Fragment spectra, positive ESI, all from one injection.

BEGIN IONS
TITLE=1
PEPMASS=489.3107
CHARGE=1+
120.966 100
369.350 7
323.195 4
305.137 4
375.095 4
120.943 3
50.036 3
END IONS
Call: Best ion formula, uncertain: C27H47NaO4P+. Some main peaks are unassigned, so the spectrum may be mixed.

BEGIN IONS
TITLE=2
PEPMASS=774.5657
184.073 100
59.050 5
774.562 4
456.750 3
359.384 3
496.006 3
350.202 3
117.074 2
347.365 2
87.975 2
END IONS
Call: Tentatively the lipid PC 34:2;O (C42H80NO9P, [M+H]+). (p = 0.61).
Peak formulas, by exact mass: 59.050 = C3H7O+; 184.073 = C5H15NO4P+; 774.562 = precursor

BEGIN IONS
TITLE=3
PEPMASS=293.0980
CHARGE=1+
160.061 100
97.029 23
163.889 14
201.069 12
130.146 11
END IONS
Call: [M+H]+ of C10H16N2O8; best candidate, uncertain: EDTA, O=C(O)CN(CCN(CC(=O)O)CC(=O)O)CC(=O)O. Likely class: Carboxylic acids and derivatives. (p = 0.59).
Candidates for C10H16N2O8 [M+H]+, with the chance of each: EDTA, O=C(O)CN(CCN(CC(=O)O)CC(=O)O)CC(=O)O (0.59); EDDS, O=C(O)CC(NCCNC(CC(=O)O)C(=O)O)C(=O)O (0.16); something else (0.25)
Peak formulas, by exact mass: 97.029 = C5H5O2+; 160.061 = C6H10NO4+

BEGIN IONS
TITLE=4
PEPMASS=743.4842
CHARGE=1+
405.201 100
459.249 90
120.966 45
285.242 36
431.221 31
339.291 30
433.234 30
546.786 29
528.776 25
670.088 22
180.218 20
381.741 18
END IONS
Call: Best ion formula, uncertain: C38H73NaO10P+.
Peak formulas, by exact mass: 285.242 = C17H33O3+; 339.291 = C21H39O3+; 405.201 = C17H35NaO7P+; 431.221 = C21H36O7P+

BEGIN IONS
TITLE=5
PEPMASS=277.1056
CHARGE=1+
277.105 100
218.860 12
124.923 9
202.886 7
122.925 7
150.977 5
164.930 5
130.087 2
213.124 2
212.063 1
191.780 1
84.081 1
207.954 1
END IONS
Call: Small ions: 130.087 C6H12NO2+, 84.081 C5H10N+.

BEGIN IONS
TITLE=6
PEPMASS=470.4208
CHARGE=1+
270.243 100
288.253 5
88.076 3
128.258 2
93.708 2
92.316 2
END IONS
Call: Likely formula C28H55NO4 ([M+H]+, ion C28H56NO4+). Likely class: Fatty Acyls. (p = 1.00).
Candidates for C28H55NO4 [M+H]+, with the chance of each: 2-[dodecanoyl(2-hydroxyethyl)amino]ethyl dodecanoate, CCCCCCCCCCCC(=O)OCCN(CCO)C(=O)CCCCCCCCCCC (0.43); 2-(2-dodecanoyloxyethylamino)ethyl dodecanoate, CCCCCCCCCCCC(=O)OCCNCCOC(=O)CCCCCCCCCCC (0.08); something else (0.49)
Peak formulas, by exact mass: 270.243 = C16H32NO2+; 288.253 = C16H34NO3+

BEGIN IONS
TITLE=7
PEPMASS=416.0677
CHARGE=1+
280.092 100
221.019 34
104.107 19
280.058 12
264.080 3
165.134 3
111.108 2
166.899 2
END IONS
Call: Small ions: 104.107 C5H14NO+. Often a marker: 104.107 (choline); isomers are possible. Candidate ion formulas, none certain: C15H19N3O7PS+ (score 0.12, explains 81%).

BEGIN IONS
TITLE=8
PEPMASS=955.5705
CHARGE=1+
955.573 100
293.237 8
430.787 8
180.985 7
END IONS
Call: Best ion formula, uncertain: C56H84KO10+. Another ion of the same compound would help confirm this.

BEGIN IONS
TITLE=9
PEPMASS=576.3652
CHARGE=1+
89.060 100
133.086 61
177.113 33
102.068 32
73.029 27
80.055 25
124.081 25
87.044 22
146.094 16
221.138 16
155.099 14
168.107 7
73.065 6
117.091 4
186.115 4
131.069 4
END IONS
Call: Small ions: 133.086 C6H13O3+, 89.060 C4H9O2+, 87.044 C4H7O2+, 73.065 C4H9O+, 73.029 C3H5O2+. Often a marker: 133.086 (polyethylene glycol unit), 89.060 (polyethylene glycol unit); isomers are possible.

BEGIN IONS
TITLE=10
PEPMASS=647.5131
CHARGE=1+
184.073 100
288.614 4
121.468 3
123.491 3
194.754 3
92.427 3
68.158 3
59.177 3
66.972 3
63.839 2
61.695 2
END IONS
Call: Likely formula C35H71N2O6P ([M+H]+, ion C35H72N2O6P+). Likely class: Sphingolipids. This scan alone may not settle the call. (p = 0.91).
Peak formulas, by exact mass: 184.073 = C5H15NO4P+

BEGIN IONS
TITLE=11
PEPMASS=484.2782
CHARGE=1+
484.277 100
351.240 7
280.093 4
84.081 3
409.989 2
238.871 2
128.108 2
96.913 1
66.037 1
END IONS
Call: Small ions: 128.108 C7H14NO+, 84.081 C5H10N+. Often a marker: 84.081 (lysine or pipecolate immonium); isomers are possible.

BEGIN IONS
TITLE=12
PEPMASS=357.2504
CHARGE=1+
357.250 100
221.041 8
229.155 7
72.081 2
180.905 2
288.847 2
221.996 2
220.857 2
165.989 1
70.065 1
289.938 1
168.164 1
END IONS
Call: Small ions: 72.081 C4H10N+, 70.065 C4H8N+. Often a marker: 70.065 (proline immonium); isomers are possible.

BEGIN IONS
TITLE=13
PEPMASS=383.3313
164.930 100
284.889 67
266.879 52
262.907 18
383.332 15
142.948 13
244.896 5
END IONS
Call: Composition C27H43O+; not identified further. Another ion of the same compound would help confirm this. Some main peaks are unassigned, so the spectrum may be mixed.

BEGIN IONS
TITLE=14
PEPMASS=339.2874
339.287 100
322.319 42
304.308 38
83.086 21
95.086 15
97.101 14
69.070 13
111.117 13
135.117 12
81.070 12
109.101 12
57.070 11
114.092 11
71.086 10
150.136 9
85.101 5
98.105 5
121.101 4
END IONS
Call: Small ions: 135.117 C10H15+, 121.101 C9H13+, 114.092 C6H12NO+, 111.117 C8H15+, 109.101 C8H13+, 97.101 C7H13+, 95.086 C7H11+, 85.101 C6H13+, 83.086 C6H11+, 81.070 C6H9+, 71.086 C5H11+, 69.070 C5H9+, 57.070 C4H9+.

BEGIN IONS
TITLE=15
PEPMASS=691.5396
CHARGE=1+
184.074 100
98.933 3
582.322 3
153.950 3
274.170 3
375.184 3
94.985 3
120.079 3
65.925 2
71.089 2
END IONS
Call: Probably SM 32:1;O3, C37H75N2O7P, as [M+H]+. (p = 0.80).
Peak formulas, by exact mass: 184.074 = C5H15NO4P+

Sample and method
Organism: Homo sapiens
Acquired on: Thermo Q Exactive Orbitrap
Run details: method: positive polarity, reversed-phase C18; extract: butanol-methanol (1:1); strain: LNCaP AI; material: LNCaP AI cells; chromatography: Reversed phase; Acquity CSH C18 (100 x 2.1mm, 1.7um)
Title: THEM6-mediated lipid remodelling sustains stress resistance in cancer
